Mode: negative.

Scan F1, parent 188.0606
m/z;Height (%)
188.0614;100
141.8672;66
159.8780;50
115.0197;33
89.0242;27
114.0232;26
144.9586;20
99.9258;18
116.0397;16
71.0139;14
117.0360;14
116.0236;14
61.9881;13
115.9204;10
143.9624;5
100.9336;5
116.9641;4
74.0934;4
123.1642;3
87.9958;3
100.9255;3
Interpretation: No annotation. The spectrum may be mixed. RT = 2.9 min CE 30.

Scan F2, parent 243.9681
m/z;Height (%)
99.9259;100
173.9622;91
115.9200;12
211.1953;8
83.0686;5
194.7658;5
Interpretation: Likely inorganic or metal-containing ion. Estimated probability 0.80. RT = 3.0 min CE 30.

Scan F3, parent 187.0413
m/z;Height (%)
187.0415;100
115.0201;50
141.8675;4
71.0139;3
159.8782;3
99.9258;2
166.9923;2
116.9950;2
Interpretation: Tentative formulas, best first: C11H7O3- 0.53. The first would be C11H8O3 as [M-H]-. RT = 3.0 min CE 30.

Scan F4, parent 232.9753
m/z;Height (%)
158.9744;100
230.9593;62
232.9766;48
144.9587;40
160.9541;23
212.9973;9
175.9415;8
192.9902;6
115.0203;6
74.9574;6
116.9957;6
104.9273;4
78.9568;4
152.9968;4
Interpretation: Likely inorganic or metal-containing ion. Estimated probability 0.80. RT = 3.0 min CE 30.

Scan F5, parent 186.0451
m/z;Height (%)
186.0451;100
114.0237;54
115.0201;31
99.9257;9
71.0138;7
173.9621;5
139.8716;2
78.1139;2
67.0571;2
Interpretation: Unassigned. RT = 3.0 min CE 30.

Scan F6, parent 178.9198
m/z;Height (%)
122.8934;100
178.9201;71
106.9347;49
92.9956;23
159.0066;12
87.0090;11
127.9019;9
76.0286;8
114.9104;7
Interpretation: Likely inorganic or metal-containing ion. Estimated probability 0.80. RT = 3.0 min CE 30.

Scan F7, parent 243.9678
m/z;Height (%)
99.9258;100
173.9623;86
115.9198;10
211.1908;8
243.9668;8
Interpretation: Likely inorganic or metal-containing ion. Estimated probability 0.80. RT = 3.0 min CE 30.

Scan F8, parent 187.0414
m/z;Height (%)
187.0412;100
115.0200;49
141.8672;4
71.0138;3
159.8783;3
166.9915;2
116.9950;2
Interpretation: Tentative formulas, best first: C11H7O3- 0.56; C8H11O3S- 0.12. The first would be C11H8O3 as [M-H]-. RT = 3.0 min CE 30.

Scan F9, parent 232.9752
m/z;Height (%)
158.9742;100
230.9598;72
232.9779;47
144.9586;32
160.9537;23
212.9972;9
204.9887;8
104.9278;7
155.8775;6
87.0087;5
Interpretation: Likely inorganic or metal-containing ion. Estimated probability 0.80. RT = 3.0 min CE 30.

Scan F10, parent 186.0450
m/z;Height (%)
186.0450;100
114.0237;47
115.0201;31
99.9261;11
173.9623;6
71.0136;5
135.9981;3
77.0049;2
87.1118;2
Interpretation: No confident match or formula. RT = 3.1 min CE 30.

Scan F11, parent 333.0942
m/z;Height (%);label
89.0244;100;C3H5O3-
243.0618;18;C9H11N2O6- (C3H6O3 lost)
288.9127;7;
303.3484;5;
209.0023;5;C4H5N2O8-
272.1301;5;
96.0498;4;
Interpretation: Likely formula C12H18N2O9 ([M-H]-, ion C12H17N2O9-). A better scan would help confirm this. Estimated probability 0.77. RT = 3.1 min CE 30.

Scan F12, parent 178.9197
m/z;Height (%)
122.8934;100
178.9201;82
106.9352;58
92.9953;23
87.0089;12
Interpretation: Likely inorganic or metal-containing ion. A better scan would help confirm this. Estimated probability 0.78. RT = 3.1 min CE 30.

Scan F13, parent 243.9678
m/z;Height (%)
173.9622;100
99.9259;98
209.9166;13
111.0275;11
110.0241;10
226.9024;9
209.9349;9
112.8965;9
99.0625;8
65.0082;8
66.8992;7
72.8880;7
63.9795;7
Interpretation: Likely inorganic or metal-containing ion. Estimated probability 0.80. RT = 3.1 min CE 30.

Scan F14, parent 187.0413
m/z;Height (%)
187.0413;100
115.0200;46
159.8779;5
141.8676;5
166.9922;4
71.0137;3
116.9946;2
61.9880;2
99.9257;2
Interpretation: Tentative formulas, best first: C11H7O3- 0.29. RT = 3.1 min CE 30.

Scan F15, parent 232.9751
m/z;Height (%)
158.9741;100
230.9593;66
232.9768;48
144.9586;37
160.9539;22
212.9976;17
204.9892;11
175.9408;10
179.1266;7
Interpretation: Likely inorganic or metal-containing ion. Estimated probability 0.80. RT = 3.1 min CE 30.

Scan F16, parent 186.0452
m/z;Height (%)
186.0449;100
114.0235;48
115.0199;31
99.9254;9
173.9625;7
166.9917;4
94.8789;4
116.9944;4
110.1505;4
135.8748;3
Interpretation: Tentative formulas, best first: C7H9ClN3O- 0.09. RT = 3.1 min CE 30.

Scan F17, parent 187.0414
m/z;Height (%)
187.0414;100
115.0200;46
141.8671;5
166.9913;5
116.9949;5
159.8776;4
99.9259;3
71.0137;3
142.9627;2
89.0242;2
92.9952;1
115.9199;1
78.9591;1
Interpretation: Tentative formulas, best first: C11H7O3- 0.28. RT = 3.2 min CE 30.

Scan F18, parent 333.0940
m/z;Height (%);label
89.0244;100;C3H5O3-
243.0618;20;C9H11N2O6- (C3H6O3 lost)
200.0556;5;C8H10NO5-
312.9900;4;
288.9121;3;
110.0237;3;
229.0094;3;
Interpretation: Ion formula probably C12H17N2O9-. Estimated probability 0.60. RT = 3.2 min CE 30.

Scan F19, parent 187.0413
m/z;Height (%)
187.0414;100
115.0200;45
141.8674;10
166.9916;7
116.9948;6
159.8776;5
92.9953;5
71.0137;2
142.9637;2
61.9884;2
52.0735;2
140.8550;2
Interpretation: Tentative formulas, best first: C11H7O3- 0.28. RT = 3.2 min CE 30.

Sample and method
Acquired on: Thermo Q Exactive HF hybrid Orbitrap
Run type: pooled QC
Sample metadata: material: HEK cells; chromatography: HILIC; XBridge BEH Amide (100 x 2.1mm,2.5um)
Dataset: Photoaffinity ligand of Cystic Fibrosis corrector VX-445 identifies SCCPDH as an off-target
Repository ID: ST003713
